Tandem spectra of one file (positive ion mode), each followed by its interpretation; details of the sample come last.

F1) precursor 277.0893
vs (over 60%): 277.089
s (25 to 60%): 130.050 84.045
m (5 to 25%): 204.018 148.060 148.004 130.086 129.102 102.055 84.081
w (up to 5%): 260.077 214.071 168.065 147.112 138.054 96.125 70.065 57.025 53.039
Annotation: Fragments with one fitting formula: 130.086 C6H12NO2+, 130.050 C5H8NO3+, 129.102 C6H13N2O+, 102.055 C4H8NO2+, 84.081 C5H10N+, 84.045 C4H6NO+, 70.065 C4H8N+. Formula: undetermined. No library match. Observed at 0.3 min.

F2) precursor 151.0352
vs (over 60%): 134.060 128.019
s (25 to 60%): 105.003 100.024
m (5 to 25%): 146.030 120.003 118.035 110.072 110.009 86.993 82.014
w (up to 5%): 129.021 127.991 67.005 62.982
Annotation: Likely magnesium adduct ion: MgC5H7N2O2+. Confidence 0.65. Observed at 0.2 min.

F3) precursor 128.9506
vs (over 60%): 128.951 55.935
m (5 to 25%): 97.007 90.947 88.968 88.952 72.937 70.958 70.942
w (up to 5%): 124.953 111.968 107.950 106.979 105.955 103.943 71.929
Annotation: Likely inorganic or metal-containing ion. Confidence 0.80. Observed at 0.1 min.

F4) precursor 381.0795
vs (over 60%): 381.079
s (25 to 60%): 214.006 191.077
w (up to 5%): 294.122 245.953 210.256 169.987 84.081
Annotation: Likely inorganic or metal-containing ion. This scan alone may not settle the call. Confidence 0.78. Observed at 0.3 min.

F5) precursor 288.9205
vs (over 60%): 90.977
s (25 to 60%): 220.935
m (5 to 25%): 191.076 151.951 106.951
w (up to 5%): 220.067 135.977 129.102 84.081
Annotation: Likely inorganic or metal-containing ion. Confidence 0.80. Observed at 0.2 min.

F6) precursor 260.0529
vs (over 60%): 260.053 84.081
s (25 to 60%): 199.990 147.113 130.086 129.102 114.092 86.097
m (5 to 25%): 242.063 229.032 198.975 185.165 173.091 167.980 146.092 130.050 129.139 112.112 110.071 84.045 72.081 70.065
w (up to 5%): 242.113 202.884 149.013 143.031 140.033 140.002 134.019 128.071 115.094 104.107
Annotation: Ion formula probably C11H11NNaO5+. This ion alone may not settle the call. Observed at 0.3 min.

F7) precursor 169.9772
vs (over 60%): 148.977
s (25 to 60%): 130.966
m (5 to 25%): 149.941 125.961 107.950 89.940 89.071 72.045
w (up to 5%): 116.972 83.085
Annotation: Likely inorganic or metal-containing ion. Confidence 0.80. Observed at 0.1 min.

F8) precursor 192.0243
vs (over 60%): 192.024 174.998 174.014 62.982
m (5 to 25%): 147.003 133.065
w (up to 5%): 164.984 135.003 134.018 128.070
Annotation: Mass differences fit NH3 to 174.998, H2O to 174.014, CH3NO to 147.003, C5H7NO3 to 62.982. Formula: undetermined. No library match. Observed at 0.3 min.

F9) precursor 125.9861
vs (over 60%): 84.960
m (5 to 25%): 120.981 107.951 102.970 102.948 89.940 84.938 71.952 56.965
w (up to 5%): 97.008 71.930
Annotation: Likely inorganic or metal-containing ion. Confidence 0.80. Observed at 0.1 min.

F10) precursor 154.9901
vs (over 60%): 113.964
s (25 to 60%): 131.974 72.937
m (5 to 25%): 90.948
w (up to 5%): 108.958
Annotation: Likely inorganic or metal-containing ion. Confidence 0.80. Observed at 0.0 min.

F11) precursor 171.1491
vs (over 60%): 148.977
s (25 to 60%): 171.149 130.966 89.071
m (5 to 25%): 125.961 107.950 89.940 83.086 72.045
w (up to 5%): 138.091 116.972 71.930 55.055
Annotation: Ion formula probably C9H19N2O+. Much of the strong signal is not assigned to this ion. Observed at 0.1 min.

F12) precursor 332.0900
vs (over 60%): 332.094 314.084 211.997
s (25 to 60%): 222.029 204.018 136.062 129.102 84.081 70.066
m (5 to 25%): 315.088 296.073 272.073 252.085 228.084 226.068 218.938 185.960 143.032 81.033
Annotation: Fragments with one fitting formula: 136.062 C5H6N5+, 129.102 C6H13N2O+, 84.081 C5H10N+, 81.033 C5H5O+, 70.066 C4H8N+. Formula: undetermined. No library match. Observed at 0.3 min.

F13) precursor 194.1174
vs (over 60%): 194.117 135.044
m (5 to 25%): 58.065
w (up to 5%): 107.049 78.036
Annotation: [M]+ of C11H16NO2; best candidate, uncertain: (4-carboxyphenyl)methyl-trimethylazanium, C[N+](C)(C)Cc1ccc(C(=O)O)cc1. Confidence 0.58. Observed at 0.1 min.
Peak assignments: m/z 194.117 C11H16NO2+ (precursor) | m/z 135.044 C8H7O2+ (loss of C3H9N) | m/z 107.049 C7H7O+ (loss of C4H9NO) | m/z 58.065 C3H8N+
Ranked candidates for C11H16NO2 [M]+: (4-carboxyphenyl)methyl-trimethylazanium, C[N+](C)(C)Cc1ccc(C(=O)O)cc1: 0.58 | (3-carboxyphenyl)methyl-trimethylazanium, C[N+](C)(C)Cc1cccc(C(=O)O)c1: 0.06 | not listed: 0.36

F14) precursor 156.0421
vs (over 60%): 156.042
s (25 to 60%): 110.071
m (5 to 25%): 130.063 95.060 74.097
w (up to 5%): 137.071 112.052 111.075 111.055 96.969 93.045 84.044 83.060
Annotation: Likely inorganic or metal-containing ion. This scan alone may not settle the call. Confidence 0.78. Observed at 0.2 min.

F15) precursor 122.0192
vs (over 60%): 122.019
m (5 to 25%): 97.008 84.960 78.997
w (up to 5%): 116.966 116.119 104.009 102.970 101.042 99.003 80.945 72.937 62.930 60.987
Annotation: Likely magnesium adduct ion: MgC3H7O2Na+. This scan alone may not settle the call. Confidence 0.71. Observed at 0.2 min.

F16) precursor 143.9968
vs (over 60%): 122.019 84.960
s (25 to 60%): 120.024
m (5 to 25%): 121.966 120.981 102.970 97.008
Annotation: Likely inorganic or metal-containing ion. This scan alone may not settle the call. Confidence 0.78. Observed at 0.2 min.

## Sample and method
Species: Rattus norvegicus
MS platform: Q Exactive
Preparation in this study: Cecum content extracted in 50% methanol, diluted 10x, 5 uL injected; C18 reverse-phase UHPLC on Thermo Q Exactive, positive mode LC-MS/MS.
Material: cecum
Extract: 50% MeOH
Method: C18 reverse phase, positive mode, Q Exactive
Setting: site NY
Data set: CMI - SEED - Cecum Metabolomics
